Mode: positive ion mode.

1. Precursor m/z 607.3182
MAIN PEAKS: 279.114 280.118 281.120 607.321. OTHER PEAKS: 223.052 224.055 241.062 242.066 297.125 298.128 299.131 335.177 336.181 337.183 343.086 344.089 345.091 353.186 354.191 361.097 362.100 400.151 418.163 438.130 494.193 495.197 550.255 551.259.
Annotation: Tentative composition C33H51O6P2+. The selected precursor is its M+2 isotope peak. RT = 57.9 min

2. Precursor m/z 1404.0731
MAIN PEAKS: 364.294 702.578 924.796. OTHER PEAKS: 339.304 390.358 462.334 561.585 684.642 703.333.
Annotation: The ion is C78H153N2O14P2+. This ion alone may not settle the call. Much of the strong signal is not assigned to this ion. RT = 57.6 min

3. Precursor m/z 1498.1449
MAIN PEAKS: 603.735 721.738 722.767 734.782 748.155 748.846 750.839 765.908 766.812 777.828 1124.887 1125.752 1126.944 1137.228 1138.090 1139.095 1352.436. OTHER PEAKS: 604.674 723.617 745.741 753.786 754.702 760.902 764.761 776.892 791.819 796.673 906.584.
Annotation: Tentative composition C82H164NO17P2+. The selected precursor is its M+1 isotope peak. RT = 57.4 min

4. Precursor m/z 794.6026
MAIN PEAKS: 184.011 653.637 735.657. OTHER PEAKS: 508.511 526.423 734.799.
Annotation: Tentative composition C46H85NO7P+. RT = 57.8 min

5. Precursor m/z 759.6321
MAIN PEAKS: 184.038 [C4H11NO5P+] 618.682. OTHER PEAKS: 185.093 294.355 295.366 617.721 741.722.
Annotation: Likely formula C43H87N2O6P ([M+H]+, ion C43H88N2O6P+). This scan alone may not settle the call. RT = 57.8 min

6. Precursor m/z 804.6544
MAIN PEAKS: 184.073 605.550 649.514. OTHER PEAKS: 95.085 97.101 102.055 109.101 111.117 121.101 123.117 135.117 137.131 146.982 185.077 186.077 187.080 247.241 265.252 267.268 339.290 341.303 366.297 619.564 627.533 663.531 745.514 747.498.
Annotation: By mass alone: 102.055 C4H8NO2+, 95.085 C7H11+. No confident formula. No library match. RT = 57.4 min

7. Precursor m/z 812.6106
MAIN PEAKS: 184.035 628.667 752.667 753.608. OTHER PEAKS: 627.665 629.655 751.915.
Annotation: The ion is C46H87NO8P+. This scan alone may not settle the call. Much of the strong signal is not assigned to this ion. RT = 58.2 min

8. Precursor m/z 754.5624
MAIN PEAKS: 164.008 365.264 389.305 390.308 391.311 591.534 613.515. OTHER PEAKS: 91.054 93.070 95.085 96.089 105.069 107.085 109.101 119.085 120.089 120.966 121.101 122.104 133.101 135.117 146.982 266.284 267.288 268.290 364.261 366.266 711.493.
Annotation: By mass alone: 121.101 C9H13+, 109.101 C8H13+, 107.085 C8H11+, 95.085 C7H11+, 93.070 C7H9+. No confident formula. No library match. RT = 57.4 min

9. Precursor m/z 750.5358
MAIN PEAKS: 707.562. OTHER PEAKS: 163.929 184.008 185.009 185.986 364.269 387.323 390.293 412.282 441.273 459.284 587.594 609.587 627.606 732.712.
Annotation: Tentative composition C41H78NNaO7P+. This scan alone may not settle the call. RT = 58.0 min

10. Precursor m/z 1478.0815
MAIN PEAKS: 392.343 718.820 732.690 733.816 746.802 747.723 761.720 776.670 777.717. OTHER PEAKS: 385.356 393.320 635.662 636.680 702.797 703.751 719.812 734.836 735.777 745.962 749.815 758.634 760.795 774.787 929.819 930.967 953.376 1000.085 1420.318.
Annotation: Tentative composition C82H156N2NaO14P2+. This ion alone may not settle the call. Much of the strong signal is not assigned to this ion. RT = 57.6 min

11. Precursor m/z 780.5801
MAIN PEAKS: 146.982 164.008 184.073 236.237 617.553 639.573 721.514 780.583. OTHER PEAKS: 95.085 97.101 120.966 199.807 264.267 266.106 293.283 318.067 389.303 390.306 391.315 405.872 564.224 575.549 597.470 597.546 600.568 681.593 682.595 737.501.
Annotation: By mass alone: 97.101 C7H13+, 95.085 C7H11+. No confident formula. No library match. RT = 58.0 min

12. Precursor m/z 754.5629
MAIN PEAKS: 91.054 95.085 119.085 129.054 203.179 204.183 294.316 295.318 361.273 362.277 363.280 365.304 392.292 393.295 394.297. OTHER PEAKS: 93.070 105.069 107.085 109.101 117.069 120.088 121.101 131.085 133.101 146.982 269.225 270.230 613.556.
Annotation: By mass alone: 133.101 C10H13+, 131.085 C10H11+, 129.054 C6H9O3+, 121.101 C9H13+, 119.085 C9H11+, 117.069 C9H9+, 109.101 C8H13+, 107.085 C8H11+, 105.069 C8H9+, 95.085 C7H11+, 93.070 C7H9+, 91.054 C7H7+. Commonly read as 91.054 (benzyl or tropylium), though other structures fit. No confident formula. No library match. RT = 58.5 min

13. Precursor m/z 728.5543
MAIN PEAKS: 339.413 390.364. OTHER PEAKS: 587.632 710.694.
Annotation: Tentative composition C41H79NO7P+. This scan alone may not settle the call. RT = 57.8 min

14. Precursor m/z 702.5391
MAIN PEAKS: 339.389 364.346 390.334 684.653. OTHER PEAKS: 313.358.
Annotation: The ion is C39H77NO7P+. This scan alone may not settle the call. Much of the strong signal is not assigned to this ion. RT = 57.5 min

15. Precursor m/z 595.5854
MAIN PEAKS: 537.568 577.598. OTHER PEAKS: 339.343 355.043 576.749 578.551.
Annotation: Likely inorganic or metal-containing ion. RT = 57.5 min

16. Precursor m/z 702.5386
MAIN PEAKS: 339.329 364.325. OTHER PEAKS: 266.323 390.300 392.352 [C25H46NO2+] 684.607.
Annotation: The ion is C39H77NO7P+. This scan alone may not settle the call. RT = 58.5 min

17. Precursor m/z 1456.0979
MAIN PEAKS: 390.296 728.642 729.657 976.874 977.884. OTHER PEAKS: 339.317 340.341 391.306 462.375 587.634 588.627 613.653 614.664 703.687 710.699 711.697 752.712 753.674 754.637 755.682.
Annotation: Tentative composition C82H157N2O14P2+. This ion alone may not settle the call. Much of the strong signal is not assigned to this ion. RT = 58.0 min

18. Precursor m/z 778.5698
MAIN PEAKS: 387.367 392.345 418.348 [C30H44N+] 637.639 760.632. OTHER PEAKS: 294.344 361.333 390.374 [C26H48NO+].
Annotation: The ion is C45H81NO7P+. Class: Glycerophospholipids. This scan alone may not settle the call. RT = 58.3 min

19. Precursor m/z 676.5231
MAIN PEAKS: 313.309 [C20H41O2+] 364.310. OTHER PEAKS: 392.332 658.583.
Annotation: Tentative composition C37H75NO7P+. Class: Glycerophospholipids. This scan alone may not settle the call. RT = 57.4 min

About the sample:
Organism or sample type: Homo sapiens
Mass spectrometer: LTQ Orbitrap Velos
Time: 3 hours
Method: lipidomics, positive mode
Material: Calu-3 2B4 cells
Treatment: MERS-CoV delta4b mutant infection
Title: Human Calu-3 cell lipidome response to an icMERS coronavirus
